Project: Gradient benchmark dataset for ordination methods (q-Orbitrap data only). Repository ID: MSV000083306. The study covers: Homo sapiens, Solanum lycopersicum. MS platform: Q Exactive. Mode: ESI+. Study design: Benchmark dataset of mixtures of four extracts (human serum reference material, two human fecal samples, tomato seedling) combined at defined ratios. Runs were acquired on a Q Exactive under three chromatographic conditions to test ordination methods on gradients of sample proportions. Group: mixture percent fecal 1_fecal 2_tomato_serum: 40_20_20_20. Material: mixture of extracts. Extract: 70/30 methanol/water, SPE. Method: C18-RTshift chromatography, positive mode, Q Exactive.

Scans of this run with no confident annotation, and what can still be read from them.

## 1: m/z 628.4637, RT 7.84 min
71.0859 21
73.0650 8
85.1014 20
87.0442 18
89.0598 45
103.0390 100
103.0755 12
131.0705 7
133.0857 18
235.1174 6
[M+NH4]+ of C31H62O11; a weak lead is CCCCCCCCCCCCCOCCOCCOCCOCCOCCOCCOCCOCCOCC(=O)O or something close to it. Class: Carboxylic acids and derivatives. Estimated probability 0.52.
Assigned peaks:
  m/z 71.0859 C5H11+
  m/z 73.0650 C4H9O+
  m/z 85.1014 C6H13+
  m/z 87.0442 C4H7O2+
  m/z 89.0598 C4H9O2+
  m/z 103.0390 C4H7O3+
  m/z 103.0755 C5H11O2+
  m/z 131.0705 C6H11O3+
  m/z 235.1174 C10H19O6+
Structure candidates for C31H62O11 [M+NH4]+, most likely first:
  CCCCCCCCCCCCCOCCOCCOCCOCCOCCOCCOCCOCCOCC(=O)O 49%
  none of these 51%

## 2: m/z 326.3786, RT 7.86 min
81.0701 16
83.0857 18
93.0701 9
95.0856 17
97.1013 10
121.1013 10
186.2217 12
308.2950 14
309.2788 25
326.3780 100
Ion formula probably C22H48N+. This scan alone may not settle the call.

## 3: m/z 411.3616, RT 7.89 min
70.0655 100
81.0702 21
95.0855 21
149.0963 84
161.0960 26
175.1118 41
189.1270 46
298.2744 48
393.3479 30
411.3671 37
Low-mass fragments fit 149.0963 C10H13O+, 95.0855 C7H11+, 81.0702 C6H9+, 70.0655 C4H8N+.

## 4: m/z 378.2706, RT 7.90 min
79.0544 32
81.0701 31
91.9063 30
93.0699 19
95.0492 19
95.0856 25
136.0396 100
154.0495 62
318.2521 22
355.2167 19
Low-mass fragments fit 154.0495 C7H8NO3+, 95.0856 C7H11+, 95.0492 C6H7O+, 93.0699 C7H9+, 81.0701 C6H9+, 79.0544 C6H7+.

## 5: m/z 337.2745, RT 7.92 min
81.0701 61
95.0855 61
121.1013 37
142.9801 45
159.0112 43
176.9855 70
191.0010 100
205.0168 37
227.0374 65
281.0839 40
Composition C21H37O3+; not identified further. This scan alone may not settle the call. Some main peaks are unassigned, so the spectrum may be mixed.

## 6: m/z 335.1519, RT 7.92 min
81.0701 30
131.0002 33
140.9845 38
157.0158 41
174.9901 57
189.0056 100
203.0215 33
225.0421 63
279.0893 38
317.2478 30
Losses from the precursor: C4H8 to 279.0893. Low-mass fragments fit 81.0701 C6H9+.

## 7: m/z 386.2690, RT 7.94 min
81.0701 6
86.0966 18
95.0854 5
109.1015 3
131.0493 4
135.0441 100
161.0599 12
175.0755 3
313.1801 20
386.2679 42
[M+H]+ of C24H35NO3; a weak lead is CC(C)CNC(=O)C=CCCCCCCCCC=Cc1ccc2c(c1)OCO2 or something close to it. Class: Benzodioxoles. Estimated probability 0.52.
Assigned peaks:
  m/z 81.0701 C6H9+
  m/z 86.0966 C5H12N+
  m/z 95.0854 C7H11+
  m/z 131.0493 C9H7O+
  m/z 135.0441 C8H7O2+
  m/z 161.0599 C10H9O2+
  m/z 313.1801 C20H25O3+
  m/z 386.2679 C24H36NO3+ (precursor)
Structure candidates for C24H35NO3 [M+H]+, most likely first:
  CC(C)CNC(=O)C=CCCCCCCCCC=Cc1ccc2c(c1)OCO2 39%
  none of these 61%

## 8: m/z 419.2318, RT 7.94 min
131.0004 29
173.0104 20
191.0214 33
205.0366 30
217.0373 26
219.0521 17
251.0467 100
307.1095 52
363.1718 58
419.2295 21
No confident match or formula.

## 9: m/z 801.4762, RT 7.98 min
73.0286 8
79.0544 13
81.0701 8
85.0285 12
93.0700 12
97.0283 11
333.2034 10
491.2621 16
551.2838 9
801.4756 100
Ion C43H70NaO12+, likely [M+Na]+ of C43H70O12; structure open. Estimated probability 0.74.
Assigned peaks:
  m/z 73.0286 C3H5O2+
  m/z 79.0544 C6H7+
  m/z 81.0701 C6H9+
  m/z 85.0285 C4H5O2+
  m/z 93.0700 C7H9+
  m/z 97.0283 C5H5O2+
  m/z 333.2034 C18H30NaO4+
  m/z 491.2621 C25H40NaO8+
  m/z 801.4756 C43H70NaO12+ (precursor)

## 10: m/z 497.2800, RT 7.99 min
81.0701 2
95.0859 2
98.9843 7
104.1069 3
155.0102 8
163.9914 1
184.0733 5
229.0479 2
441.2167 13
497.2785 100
Losses from the precursor: C4H8 to 441.2167. Low-mass fragments fit 104.1069 C5H14NO+, 95.0859 C7H11+, 81.0701 C6H9+.

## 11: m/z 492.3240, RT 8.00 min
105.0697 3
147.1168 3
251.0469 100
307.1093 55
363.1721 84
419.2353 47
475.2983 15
[M+NH4]+ of C28H43O4P; a weak lead is bis(2,4-ditert-butylphenyl) hydrogen phosphate, CC(C)(C)c1ccc(OP(=O)(O)Oc2ccc(C(C)(C)C)cc2C(C)(C)C)c(C(C)(C)C)c1 or something close to it. Class: Organic phosphoric acids and derivatives. Estimated probability 0.51.
Assigned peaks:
  m/z 251.0469 C12H12O4P+
  m/z 307.1093 C16H20O4P+
  m/z 363.1721 C20H28O4P+
  m/z 419.2353 C24H36O4P+
  m/z 475.2983 C28H44O4P+
Structure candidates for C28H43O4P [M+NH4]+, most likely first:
  bis(2,4-ditert-butylphenyl) hydrogen phosphate, CC(C)(C)c1ccc(OP(=O)(O)Oc2ccc(C(C)(C)C)cc2C(C)(C)C)c(C(C)(C)C)c1 49%
  bis(2,6-ditert-butylphenyl) hydrogen phosphate, CC(C)(C)c1cccc(C(C)(C)C)c1OP(=O)(O)Oc1c(C(C)(C)C)cccc1C(C)(C)C 4%
  bis(3,5-ditert-butylphenyl) hydrogen phosphate, CC(C)(C)c1cc(OP(=O)(O)Oc2cc(C(C)(C)C)cc(C(C)(C)C)c2)cc(C(C)(C)C)c1 3%
  none of these 44%

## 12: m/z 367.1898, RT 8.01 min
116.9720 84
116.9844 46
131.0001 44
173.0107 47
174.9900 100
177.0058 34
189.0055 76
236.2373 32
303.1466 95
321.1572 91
No annotation.

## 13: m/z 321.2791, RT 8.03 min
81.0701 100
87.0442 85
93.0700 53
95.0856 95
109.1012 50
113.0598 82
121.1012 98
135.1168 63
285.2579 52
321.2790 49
A weak lead: FA 21:3, C21H36O2, [M+H]+. Estimated probability 0.57.
Assigned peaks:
  m/z 81.0701 C6H9+
  m/z 87.0442 C4H7O2+
  m/z 93.0700 C7H9+
  m/z 95.0856 C7H11+
  m/z 109.1012 C8H13+
  m/z 113.0598 C6H9O2+
  m/z 285.2579 C21H33+
  m/z 321.2790 C21H37O2+ (precursor)

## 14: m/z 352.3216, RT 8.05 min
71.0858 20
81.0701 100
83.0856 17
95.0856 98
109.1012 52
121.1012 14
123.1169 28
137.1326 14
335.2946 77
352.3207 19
Ion C22H42NO2+, likely [M+NH4]+ of C22H38O2; structure open. Estimated probability 0.78.
Assigned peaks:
  m/z 71.0858 C5H11+
  m/z 81.0701 C6H9+
  m/z 83.0856 C6H11+
  m/z 95.0856 C7H11+
  m/z 109.1012 C8H13+
  m/z 137.1326 C10H17+
  m/z 335.2946 C22H39O2+
  m/z 352.3207 C22H42NO2+ (precursor)

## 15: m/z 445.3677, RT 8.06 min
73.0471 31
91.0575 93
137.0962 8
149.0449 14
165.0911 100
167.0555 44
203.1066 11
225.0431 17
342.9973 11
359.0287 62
Ion formula probably C29H49O3+. Some main peaks are unassigned, so the spectrum may be mixed.

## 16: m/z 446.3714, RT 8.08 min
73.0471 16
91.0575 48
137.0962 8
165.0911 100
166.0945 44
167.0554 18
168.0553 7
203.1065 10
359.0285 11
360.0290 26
Low-mass fragments fit 168.0553 C10H6N3+, 165.0911 C10H13O2+, 137.0962 C9H13O+.

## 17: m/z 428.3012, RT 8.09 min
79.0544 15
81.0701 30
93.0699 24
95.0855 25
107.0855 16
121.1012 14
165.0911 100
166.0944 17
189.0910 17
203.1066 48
Ion formula probably C23H42NO6+. Estimated probability 0.74.
Assigned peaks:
  m/z 79.0544 C6H7+
  m/z 81.0701 C6H9+
  m/z 93.0699 C7H9+
  m/z 95.0855 C7H11+
  m/z 107.0855 C8H11+
  m/z 165.0911 C10H13O2+
  m/z 189.0910 C12H13O2+
  m/z 203.1066 C13H15O2+

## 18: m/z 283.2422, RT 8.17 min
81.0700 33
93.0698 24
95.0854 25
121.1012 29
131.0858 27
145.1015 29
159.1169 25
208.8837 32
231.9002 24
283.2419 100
Ion formula probably C21H31+. Estimated probability 0.54.
Assigned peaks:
  m/z 81.0700 C6H9+
  m/z 93.0698 C7H9+
  m/z 95.0854 C7H11+
  m/z 131.0858 C10H11+
  m/z 145.1015 C11H13+
  m/z 159.1169 C12H15+
  m/z 283.2419 C21H31+ (precursor)

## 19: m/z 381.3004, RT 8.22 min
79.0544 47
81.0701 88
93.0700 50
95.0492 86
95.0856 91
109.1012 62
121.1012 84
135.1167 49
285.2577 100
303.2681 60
Composition C23H41O4+; not identified further. This scan alone may not settle the call. Estimated probability 0.98.
Assigned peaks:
  m/z 79.0544 C6H7+
  m/z 81.0701 C6H9+
  m/z 93.0700 C7H9+
  m/z 95.0492 C6H7O+
  m/z 95.0856 C7H11+
  m/z 109.1012 C8H13+
  m/z 285.2577 C21H33+
  m/z 303.2681 C21H35O+

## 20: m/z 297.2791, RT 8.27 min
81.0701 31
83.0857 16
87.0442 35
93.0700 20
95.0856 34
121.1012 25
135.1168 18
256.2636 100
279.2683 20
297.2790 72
Ion C19H37O2+, likely [M+H]+ of C19H36O2; structure open. Estimated probability 0.76.
Assigned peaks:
  m/z 81.0701 C6H9+
  m/z 83.0857 C6H11+
  m/z 87.0442 C4H7O2+
  m/z 93.0700 C7H9+
  m/z 95.0856 C7H11+
  m/z 279.2683 C19H35O+
  m/z 297.2790 C19H37O2+ (precursor)

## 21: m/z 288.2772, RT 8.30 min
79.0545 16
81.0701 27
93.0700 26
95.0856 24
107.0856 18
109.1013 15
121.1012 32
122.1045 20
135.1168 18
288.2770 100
Composition C21H35+; not identified further. What was isolated is the M+1 isotope of that ion. Estimated probability 0.90.

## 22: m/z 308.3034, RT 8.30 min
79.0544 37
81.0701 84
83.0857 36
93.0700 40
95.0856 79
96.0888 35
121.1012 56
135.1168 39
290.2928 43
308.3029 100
Losses from the precursor: H2O to 290.2928. Low-mass fragments fit 95.0856 C7H11+, 93.0700 C7H9+, 83.0857 C6H11+, 81.0701 C6H9+, 79.0544 C6H7+.

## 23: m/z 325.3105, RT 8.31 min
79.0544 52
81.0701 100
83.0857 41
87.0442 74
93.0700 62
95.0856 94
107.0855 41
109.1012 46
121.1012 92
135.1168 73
A weak lead: FA 21:1, C21H40O2, [M+H]+. Estimated probability 0.68.
Assigned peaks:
  m/z 79.0544 C6H7+
  m/z 81.0701 C6H9+
  m/z 83.0857 C6H11+
  m/z 87.0442 C4H7O2+
  m/z 93.0700 C7H9+
  m/z 95.0856 C7H11+
  m/z 107.0855 C8H11+
  m/z 109.1012 C8H13+

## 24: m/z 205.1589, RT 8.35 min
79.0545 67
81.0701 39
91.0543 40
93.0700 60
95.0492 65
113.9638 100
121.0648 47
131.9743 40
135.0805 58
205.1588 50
Composition C14H21O+; not identified further. Estimated probability 0.99.
Assigned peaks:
  m/z 79.0545 C6H7+
  m/z 81.0701 C6H9+
  m/z 91.0543 C7H7+
  m/z 93.0700 C7H9+
  m/z 95.0492 C6H7O+
  m/z 121.0648 C8H9O+
  m/z 135.0805 C9H11O+
  m/z 205.1588 C14H21O+ (precursor)

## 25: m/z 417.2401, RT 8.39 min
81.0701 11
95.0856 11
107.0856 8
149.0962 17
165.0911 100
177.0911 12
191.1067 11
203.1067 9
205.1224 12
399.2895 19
Low-mass fragments fit 165.0911 C10H13O2+, 149.0962 C10H13O+, 107.0856 C8H11+, 95.0856 C7H11+, 81.0701 C6H9+. Candidate ion formulas, none certain: C21H38O6P+ (90% of fragment height).

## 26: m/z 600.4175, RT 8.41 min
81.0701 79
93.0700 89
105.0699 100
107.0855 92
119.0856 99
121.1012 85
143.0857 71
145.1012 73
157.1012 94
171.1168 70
Low-mass fragments fit 171.1168 C13H15+, 157.1012 C12H13+, 145.1012 C11H13+, 143.0857 C11H11+, 119.0856 C9H11+, 107.0855 C8H11+, 105.0699 C8H9+, 93.0700 C7H9+, 81.0701 C6H9+. Candidate ion formulas, none certain: C36H59NO4P+ (100% of fragment height).

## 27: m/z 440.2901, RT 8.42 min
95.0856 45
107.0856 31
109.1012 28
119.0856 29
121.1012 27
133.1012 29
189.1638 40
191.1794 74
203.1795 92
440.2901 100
Low-mass fragments fit 119.0856 C9H11+, 109.1012 C8H13+, 107.0856 C8H11+, 95.0856 C7H11+.

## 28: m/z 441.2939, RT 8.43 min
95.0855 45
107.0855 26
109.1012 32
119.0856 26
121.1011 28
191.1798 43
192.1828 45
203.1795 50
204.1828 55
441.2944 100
Low-mass fragments fit 119.0856 C9H11+, 109.1012 C8H13+, 107.0855 C8H11+, 95.0855 C7H11+.

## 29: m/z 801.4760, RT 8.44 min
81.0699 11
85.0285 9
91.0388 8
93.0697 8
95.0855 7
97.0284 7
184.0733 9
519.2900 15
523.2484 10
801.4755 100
Low-mass fragments fit 97.0284 C5H5O2+, 95.0855 C7H11+, 93.0697 C7H9+, 91.0388 C3H7O3+, 85.0285 C4H5O2+, 81.0699 C6H9+.

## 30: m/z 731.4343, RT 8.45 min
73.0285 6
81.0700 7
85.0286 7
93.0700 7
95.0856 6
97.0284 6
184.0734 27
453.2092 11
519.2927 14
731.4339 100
Low-mass fragments fit 97.0284 C5H5O2+, 95.0856 C7H11+, 93.0700 C7H9+, 85.0286 C4H5O2+, 81.0700 C6H9+, 73.0285 C3H5O2+.

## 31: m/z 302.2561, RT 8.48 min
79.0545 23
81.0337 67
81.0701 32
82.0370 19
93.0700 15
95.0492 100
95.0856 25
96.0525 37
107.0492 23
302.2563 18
Low-mass fragments fit 95.0856 C7H11+, 95.0492 C6H7O+, 93.0700 C7H9+, 81.0701 C6H9+, 81.0337 C5H5O+, 79.0545 C6H7+.

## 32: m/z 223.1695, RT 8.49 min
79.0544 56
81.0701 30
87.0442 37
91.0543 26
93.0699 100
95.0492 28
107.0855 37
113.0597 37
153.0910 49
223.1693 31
A weak lead: FA 14:3, C14H22O2, [M+H]+. Estimated probability 0.66.
Assigned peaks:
  m/z 79.0544 C6H7+
  m/z 81.0701 C6H9+
  m/z 87.0442 C4H7O2+
  m/z 91.0543 C7H7+
  m/z 93.0699 C7H9+
  m/z 95.0492 C6H7O+
  m/z 107.0855 C8H11+
  m/z 113.0597 C6H9O2+
  m/z 153.0910 C9H13O2+
  m/z 223.1693 C14H23O2+ (precursor)

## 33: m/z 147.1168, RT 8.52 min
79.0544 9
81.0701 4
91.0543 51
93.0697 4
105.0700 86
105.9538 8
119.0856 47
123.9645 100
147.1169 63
Ion formula probably C11H15+. Estimated probability 0.89.
Assigned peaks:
  m/z 79.0544 C6H7+
  m/z 81.0701 C6H9+
  m/z 91.0543 C7H7+
  m/z 105.0700 C8H9+
  m/z 119.0856 C9H11+
  m/z 147.1169 C11H15+ (precursor)

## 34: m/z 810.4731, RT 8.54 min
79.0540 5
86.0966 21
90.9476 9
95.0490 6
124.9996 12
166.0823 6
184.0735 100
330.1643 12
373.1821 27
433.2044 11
Low-mass fragments fit 95.0490 C6H7O+, 86.0966 C5H12N+, 79.0540 C6H7+.
